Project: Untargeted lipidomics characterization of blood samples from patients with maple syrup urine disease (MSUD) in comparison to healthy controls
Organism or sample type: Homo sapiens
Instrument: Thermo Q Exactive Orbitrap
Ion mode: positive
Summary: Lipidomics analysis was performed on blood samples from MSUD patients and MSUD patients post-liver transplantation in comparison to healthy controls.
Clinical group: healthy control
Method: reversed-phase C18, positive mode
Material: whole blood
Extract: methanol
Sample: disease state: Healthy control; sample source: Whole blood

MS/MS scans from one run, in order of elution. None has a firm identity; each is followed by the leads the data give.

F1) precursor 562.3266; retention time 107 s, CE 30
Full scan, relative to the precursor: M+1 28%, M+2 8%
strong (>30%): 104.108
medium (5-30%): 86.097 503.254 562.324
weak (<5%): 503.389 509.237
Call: Main product ions: 104.108 C5H14NO+, 86.097 C5H12N+. A weak lead: LPC 18:0, C26H54NO7P, [M+K]+. Confidence 0.56.

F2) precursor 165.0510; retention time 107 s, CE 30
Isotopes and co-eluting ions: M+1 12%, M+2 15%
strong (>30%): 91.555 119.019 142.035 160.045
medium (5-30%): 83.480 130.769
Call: Likely magnesium adduct ion: MgC6H9N2O2+. Confidence 0.76.

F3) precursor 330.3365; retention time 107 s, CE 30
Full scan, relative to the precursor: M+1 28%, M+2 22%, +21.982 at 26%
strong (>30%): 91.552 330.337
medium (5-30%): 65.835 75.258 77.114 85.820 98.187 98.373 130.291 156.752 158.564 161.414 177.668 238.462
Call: Ion formula probably C20H44NO2+. A better scan would help confirm this.

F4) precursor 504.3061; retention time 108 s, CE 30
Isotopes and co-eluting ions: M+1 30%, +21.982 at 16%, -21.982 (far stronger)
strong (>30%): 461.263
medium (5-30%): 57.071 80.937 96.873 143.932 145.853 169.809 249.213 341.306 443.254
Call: Composition C23H48NNaO7P+; not identified further. A better scan would help confirm this.

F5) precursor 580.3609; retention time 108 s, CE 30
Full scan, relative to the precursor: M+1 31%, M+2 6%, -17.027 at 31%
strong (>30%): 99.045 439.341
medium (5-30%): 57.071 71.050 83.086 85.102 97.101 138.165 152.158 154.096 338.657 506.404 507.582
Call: Composition C28H55NO9P+; not identified further. A better scan would help confirm this.

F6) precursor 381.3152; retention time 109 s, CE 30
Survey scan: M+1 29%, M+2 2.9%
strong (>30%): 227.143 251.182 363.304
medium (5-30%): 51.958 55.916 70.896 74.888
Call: Ion formula probably C27H41O+. This ion alone may not settle the call.

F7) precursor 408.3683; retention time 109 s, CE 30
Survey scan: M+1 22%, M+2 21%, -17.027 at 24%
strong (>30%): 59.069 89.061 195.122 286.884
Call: Ion formula probably C22H50NO5+.

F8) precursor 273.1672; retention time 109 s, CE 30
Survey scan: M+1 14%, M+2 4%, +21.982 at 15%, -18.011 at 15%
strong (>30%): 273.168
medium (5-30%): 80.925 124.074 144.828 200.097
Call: Ion formula probably C12H26NaO5+. This ion alone may not settle the call.

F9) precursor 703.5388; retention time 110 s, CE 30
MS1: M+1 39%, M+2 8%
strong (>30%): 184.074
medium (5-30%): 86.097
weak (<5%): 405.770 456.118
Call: Main product ions: 184.074 C5H15NO4P+, 86.097 C5H12N+. Likely the lipid PC O-30:3 (C38H72NO7P, [M+NH4]+). Confidence 0.81.

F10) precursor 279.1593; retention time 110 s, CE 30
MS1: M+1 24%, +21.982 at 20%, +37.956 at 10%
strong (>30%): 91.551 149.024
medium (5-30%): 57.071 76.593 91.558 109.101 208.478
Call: Fragments: 149.024 C8H5O3+, 109.101 C8H13+, 57.071 C4H9+. [M+H]+ of C16H22O4; a weak lead is Dibutyl phthalate, CCCCOC(=O)c1ccccc1C(=O)OCCCC or something close to it. Confidence 0.52.
Structure candidates for C16H22O4 [M+H]+, most likely first: Dibutyl phthalate, CCCCOC(=O)c1ccccc1C(=O)OCCCC: 41%; Diisobutyl phthalate, CC(C)COC(=O)c1ccccc1C(=O)OCC(C)C: 12%; MEHP, CCCCC(CC)COC(=O)c1ccccc1C(=O)O: 7%; Octyl hydrogen phthalate, CCCCCCCCOC(=O)c1ccccc1C(=O)O: 5%; not listed: 35%

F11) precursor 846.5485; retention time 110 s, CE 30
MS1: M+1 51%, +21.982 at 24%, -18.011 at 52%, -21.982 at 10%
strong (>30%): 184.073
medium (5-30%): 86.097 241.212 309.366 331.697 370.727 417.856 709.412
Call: Assigned ions: 184.073 C5H15NO4P+, 86.097 C5H12N+. Ion C44H81NO12P+, likely [M+H]+ of C44H80NO12P; structure open. Confidence 0.72.
Structure candidates for C44H80NO12P [M+H]+, most likely first: CCCCCCCCCCCCCCCC(=O)OCC(COP(=O)([O-])OCC[N+](C)(C)C)OC(=O)CCCC=CCC1C2CC(OO2)C1C=CC(CCCCC)OO: 9%; CCCCCCC=CCCCCCCCC(=O)OC(COC(=O)CCCCC(=O)CC1C(O)CC(O)C1C=CC(O)CCCCC)COP(=O)([O-])OCC[N+](C)(C)C: 5%; CCCCCCC=CCCCCCCCC(=O)OCC(COP(=O)([O-])OCC[N+](C)(C)C)OC(=O)CCCCC(=O)CC1C(O)CC(O)C1C=CC(O)CCCCC: 4%; CCC=CCC(O)C=CC1OC(O)CC(O)C1CC=CCCCC(=O)OC(COC(=O)CCCCCCCCCCCCCCC)COP(=O)([O-])OCC[N+](C)(C)C: 3%; not listed: 79%

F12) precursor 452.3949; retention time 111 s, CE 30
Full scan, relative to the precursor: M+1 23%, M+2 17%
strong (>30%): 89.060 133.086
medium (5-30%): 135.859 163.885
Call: [M+NH4]+ of C24H50O6; a weak lead is CCCCCCCCCCCCCCOCCOCCOCCOCCOCCO or something close to it. A better scan would help confirm this. Confidence 0.61.
Structure candidates for C24H50O6 [M+NH4]+, most likely first: CCCCCCCCCCCCCCOCCOCCOCCOCCOCCO: 61%; not listed: 39%

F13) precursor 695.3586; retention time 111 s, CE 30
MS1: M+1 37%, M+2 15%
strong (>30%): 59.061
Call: Ion formula probably C35H57N2O8P2+. This ion alone may not settle the call. Confidence 0.76.

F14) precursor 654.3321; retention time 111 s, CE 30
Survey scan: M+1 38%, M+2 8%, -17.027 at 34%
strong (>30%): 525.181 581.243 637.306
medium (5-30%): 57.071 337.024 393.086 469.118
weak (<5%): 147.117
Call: Ion formula probably C33H54NO8P2+. This ion alone may not settle the call.

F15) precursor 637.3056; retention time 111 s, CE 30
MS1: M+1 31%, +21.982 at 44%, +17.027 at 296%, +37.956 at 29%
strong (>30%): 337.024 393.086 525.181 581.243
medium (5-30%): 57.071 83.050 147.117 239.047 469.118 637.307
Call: Fragment formulas: 147.117 C11H15+, 57.071 C4H9+. Ion formula probably C33H51O8P2+.

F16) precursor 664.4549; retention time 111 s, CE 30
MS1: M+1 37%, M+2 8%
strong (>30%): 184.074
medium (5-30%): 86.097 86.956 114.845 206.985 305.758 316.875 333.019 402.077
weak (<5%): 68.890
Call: Fragments: 184.074 C5H15NO4P+, 86.097 C5H12N+. Ion formula probably C34H67NO9P+. Confidence 0.72.
Structure candidates, most likely first: COCCCCCCCCCCCC(=O)OCC(COP(=O)([O-])OCC[N+](C)(C)C)OC(=O)CCCCCCCCCCCOC as [M+H-H2O]+: 11%; CCCCCCCCCCCCCCCC(=O)OCCC(COP(=O)(O)OCC[N+](C)(C)C)OC(=O)CCCCCCCC=O as [M]+: 4%; not listed: 85%

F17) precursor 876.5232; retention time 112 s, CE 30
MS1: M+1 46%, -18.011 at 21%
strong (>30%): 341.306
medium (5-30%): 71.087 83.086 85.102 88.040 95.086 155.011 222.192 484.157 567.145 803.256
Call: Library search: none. Formula: undetermined.

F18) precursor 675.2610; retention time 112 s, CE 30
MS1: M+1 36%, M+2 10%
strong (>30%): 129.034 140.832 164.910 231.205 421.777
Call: Ion formula probably C33H50KO8P2+. This ion alone may not settle the call. Some main peaks are unassigned, so the spectrum may be mixed.

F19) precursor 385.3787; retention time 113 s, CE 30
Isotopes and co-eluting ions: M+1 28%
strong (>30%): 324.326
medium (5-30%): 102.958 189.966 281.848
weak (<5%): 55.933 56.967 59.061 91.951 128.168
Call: Ion formula probably C23H49N2O2+. A better scan would help confirm this.

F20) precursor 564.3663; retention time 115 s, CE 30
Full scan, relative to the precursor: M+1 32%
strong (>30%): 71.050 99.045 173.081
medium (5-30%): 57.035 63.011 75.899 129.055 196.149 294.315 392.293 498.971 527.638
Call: Fragment formulas: 173.081 C8H13O4+, 99.045 C5H7O2+, 71.050 C4H7O+, 57.035 C3H5O+. Ion formula probably C28H55NO8P+. Likely class: Glycerophospholipids. Confidence 0.90.

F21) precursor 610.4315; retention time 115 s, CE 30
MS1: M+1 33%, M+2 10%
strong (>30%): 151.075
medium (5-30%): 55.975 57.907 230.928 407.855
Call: Ion formula probably C34H60NO8+. Confidence 0.53.

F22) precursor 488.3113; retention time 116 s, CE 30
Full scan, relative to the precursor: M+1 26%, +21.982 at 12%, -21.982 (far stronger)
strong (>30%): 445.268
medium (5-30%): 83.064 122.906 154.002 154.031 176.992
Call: Ion formula probably C23H48NNaO6P+. A better scan would help confirm this.

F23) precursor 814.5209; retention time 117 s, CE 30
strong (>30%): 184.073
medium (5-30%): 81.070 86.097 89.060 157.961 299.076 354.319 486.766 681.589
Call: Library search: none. Formula: undetermined. The spectrum may be mixed.

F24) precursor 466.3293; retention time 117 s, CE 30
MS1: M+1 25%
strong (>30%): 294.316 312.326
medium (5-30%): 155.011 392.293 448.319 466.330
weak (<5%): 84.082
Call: Ion formula probably C23H49NO6P+. This ion alone may not settle the call.

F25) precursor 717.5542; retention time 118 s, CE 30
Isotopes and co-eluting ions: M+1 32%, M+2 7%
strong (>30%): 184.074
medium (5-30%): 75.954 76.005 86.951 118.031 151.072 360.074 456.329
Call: Fragment formulas: 184.074 C5H15NO4P+, 151.072 C4H11N2O4+. Ion C39H78N2O7P+, likely [M+H]+ of C39H77N2O7P; structure open. Confidence 0.74.
